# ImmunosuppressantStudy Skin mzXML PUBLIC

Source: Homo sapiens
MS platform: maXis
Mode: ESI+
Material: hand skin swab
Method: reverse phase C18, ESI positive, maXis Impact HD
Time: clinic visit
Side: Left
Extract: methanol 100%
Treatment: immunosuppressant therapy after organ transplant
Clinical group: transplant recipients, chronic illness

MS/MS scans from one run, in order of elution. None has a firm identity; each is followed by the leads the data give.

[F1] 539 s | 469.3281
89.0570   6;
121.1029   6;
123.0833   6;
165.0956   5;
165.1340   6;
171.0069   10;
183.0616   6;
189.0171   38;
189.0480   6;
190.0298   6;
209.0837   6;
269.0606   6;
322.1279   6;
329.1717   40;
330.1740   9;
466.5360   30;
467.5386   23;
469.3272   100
C28H46NaO4+; most likely C28H46O4 as [M+Na]+. No structure assigned.

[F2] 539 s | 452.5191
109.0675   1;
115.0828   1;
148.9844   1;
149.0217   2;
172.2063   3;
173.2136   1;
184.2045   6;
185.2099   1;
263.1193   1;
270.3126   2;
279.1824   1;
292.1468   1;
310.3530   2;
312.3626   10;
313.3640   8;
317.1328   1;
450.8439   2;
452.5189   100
C31H66N+; most likely C31H66N as [M]+. No structure assigned.

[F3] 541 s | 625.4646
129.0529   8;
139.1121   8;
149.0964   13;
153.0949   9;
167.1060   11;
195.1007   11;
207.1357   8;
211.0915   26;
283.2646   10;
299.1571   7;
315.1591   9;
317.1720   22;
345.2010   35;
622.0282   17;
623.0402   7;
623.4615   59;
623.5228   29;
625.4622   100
Tentative composition C34H66NaO8+. This ion alone may not settle the call.

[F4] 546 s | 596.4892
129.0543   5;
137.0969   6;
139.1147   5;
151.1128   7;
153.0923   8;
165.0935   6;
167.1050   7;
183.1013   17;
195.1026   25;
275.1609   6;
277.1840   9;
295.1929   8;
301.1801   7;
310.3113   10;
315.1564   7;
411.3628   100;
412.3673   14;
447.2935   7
Tentative composition C35H66NO6+. This scan alone may not settle the call. Some main peaks are unassigned, so the spectrum may be mixed.

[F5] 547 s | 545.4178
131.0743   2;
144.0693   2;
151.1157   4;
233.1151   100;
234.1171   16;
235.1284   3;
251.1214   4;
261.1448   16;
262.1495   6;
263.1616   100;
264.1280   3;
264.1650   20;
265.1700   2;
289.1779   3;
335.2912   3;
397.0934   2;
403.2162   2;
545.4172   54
Tentative composition C34H57O5+. This scan alone may not settle the call.

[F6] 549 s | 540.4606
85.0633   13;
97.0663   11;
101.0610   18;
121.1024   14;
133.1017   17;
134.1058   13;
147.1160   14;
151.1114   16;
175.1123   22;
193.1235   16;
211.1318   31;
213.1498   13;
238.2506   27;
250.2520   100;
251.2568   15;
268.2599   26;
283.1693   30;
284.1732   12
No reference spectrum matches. No formula scored well. By mass alone: 133.1017 C10H13+.

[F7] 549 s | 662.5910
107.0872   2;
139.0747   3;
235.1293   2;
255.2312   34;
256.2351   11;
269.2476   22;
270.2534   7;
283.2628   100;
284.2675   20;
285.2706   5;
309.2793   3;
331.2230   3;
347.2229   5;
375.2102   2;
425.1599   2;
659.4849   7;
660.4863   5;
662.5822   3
Tentatively CCCCCCCCCCCCCCCC(=O)OCCOCCOCCOCCOCCOCCCCCCCCCCCC or a related isomer (C38H76O7, [M+NH4]+). Confidence 0.51.

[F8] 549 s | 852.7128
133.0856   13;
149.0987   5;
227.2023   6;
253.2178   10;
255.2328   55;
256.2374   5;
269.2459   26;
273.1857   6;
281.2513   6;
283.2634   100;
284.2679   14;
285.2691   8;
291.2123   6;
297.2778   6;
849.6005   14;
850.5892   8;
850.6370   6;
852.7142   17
C47H98NO11+; most likely C47H94O11 as [M+NH4]+. No structure assigned. Confidence 0.86.
Chance of each structure for C47H94O11 [M+NH4]+: CCCCCCCCCCCCCCCC(=O)OCCOCCOCCOCCOCCOCCOCCOCCOCCOCCCCCCCCCCCCC: 0.47 | something else: 0.53

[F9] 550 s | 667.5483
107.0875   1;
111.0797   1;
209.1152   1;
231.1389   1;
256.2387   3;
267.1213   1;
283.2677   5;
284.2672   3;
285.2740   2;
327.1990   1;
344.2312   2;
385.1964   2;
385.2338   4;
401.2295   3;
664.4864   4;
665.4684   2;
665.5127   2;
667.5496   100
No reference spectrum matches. No formula scored well.

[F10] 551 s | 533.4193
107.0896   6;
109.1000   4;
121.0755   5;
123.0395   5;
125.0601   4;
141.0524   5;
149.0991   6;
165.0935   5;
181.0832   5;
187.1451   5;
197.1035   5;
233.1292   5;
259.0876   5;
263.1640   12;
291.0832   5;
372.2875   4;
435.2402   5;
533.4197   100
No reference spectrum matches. No formula scored well. By mass alone: 125.0601 C7H9O2+, 121.0755 C7H9N2+.

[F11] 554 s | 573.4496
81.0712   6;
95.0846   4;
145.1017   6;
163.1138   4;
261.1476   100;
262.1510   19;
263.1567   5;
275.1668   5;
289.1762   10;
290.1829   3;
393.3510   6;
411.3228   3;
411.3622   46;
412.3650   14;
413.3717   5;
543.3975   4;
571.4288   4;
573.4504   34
Tentative composition C36H61O5+. This scan alone may not settle the call. Confidence 0.77.

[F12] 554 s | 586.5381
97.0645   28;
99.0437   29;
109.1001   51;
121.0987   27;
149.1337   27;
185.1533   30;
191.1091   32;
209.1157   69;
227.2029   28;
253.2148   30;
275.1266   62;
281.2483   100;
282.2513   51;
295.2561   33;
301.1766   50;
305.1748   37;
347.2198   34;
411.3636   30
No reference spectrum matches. No formula scored well.

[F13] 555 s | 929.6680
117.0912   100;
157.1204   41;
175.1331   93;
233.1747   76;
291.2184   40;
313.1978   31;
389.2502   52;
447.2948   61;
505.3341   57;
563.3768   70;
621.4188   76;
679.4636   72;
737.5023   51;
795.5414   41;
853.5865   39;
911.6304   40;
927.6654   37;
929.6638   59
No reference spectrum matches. No formula scored well.

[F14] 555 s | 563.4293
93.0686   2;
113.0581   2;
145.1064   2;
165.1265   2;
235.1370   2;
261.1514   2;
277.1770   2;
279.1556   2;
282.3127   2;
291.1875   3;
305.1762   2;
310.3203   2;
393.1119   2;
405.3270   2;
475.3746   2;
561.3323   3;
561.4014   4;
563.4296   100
Tentative composition C32H60NaO6+. This scan alone may not settle the call.

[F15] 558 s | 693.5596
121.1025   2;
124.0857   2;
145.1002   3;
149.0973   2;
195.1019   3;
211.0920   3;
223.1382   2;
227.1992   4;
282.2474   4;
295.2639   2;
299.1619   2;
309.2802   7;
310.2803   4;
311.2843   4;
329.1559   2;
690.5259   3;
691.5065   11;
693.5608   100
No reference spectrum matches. No formula scored well.

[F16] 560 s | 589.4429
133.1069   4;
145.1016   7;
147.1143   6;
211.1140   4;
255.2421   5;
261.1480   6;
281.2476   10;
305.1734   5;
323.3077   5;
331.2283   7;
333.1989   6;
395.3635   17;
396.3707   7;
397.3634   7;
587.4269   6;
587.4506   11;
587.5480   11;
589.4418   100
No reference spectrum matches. No formula scored well. By mass alone: 145.1016 C11H13+.

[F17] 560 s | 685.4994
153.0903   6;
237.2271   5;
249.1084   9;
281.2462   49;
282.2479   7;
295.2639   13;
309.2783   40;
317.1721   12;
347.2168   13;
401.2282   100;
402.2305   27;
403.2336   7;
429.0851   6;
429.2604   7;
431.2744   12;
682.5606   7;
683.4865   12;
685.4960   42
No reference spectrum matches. Ranked ion formulas (unconfirmed): C37H69N2O9+ (79% of fragment height).

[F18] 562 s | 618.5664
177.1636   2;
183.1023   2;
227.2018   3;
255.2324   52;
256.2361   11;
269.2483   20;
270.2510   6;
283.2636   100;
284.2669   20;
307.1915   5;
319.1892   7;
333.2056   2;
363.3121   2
Fragment formulas: 283.2636 C18H35O2+, 269.2483 C17H33O2+, 255.2324 C16H31O2+. C36H76NO6+; most likely C36H72O6 as [M+NH4]+. No structure assigned. Class: Fatty Acyls. Confidence 0.76.
Chance of each structure for C36H72O6 [M+NH4]+: 2-[2-[2-(2-dodecoxyethoxy)ethoxy]ethoxy]ethyl hexadecanoate, CCCCCCCCCCCCCCCC(=O)OCCOCCOCCOCCOCCCCCCCCCCCC: 0.26 | CCCCCCCCCCCCCCCCCCCCCCCCCCCC(=O)OCCOCCOCCOCCO (in silico): 0.09 | something else: 0.65

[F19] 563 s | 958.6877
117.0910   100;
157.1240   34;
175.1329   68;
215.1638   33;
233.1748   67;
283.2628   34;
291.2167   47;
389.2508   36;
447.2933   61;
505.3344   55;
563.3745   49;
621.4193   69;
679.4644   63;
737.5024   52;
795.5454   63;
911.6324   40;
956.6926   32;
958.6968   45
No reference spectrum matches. No formula scored well.

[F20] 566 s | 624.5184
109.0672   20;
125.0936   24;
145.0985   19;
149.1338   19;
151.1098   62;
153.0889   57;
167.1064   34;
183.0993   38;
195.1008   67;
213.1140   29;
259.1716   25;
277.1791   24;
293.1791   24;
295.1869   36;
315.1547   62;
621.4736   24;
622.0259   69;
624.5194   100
Tentative composition C37H70NO6+. This scan alone may not settle the call.

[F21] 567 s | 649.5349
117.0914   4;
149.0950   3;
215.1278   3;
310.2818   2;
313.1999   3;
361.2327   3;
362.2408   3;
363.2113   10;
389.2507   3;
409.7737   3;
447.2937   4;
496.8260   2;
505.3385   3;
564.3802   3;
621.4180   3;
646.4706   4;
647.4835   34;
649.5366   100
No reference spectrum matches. No formula scored well. By mass alone: 117.0914 C6H13O2+.

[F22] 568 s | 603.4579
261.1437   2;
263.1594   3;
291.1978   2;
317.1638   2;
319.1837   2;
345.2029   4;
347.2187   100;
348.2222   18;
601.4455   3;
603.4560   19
Tentative composition C37H63O6+. This scan alone may not settle the call.

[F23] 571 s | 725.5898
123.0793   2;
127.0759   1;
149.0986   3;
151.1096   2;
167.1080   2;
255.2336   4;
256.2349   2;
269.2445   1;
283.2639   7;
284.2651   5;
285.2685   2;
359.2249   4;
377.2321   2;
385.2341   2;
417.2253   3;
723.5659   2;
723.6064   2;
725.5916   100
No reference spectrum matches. No formula scored well. By mass alone: 127.0759 C7H11O2+.

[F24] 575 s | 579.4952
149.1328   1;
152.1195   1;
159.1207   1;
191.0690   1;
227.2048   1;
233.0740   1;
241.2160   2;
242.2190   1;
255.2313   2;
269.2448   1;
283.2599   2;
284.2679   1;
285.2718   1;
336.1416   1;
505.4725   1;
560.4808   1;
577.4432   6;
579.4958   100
Tentative composition C34H68NaO5+. This ion alone may not settle the call.

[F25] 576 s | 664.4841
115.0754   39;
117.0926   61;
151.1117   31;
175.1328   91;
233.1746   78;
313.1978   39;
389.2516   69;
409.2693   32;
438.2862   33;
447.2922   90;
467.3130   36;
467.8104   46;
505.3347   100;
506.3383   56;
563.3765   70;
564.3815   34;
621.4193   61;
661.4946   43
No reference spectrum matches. No formula scored well.
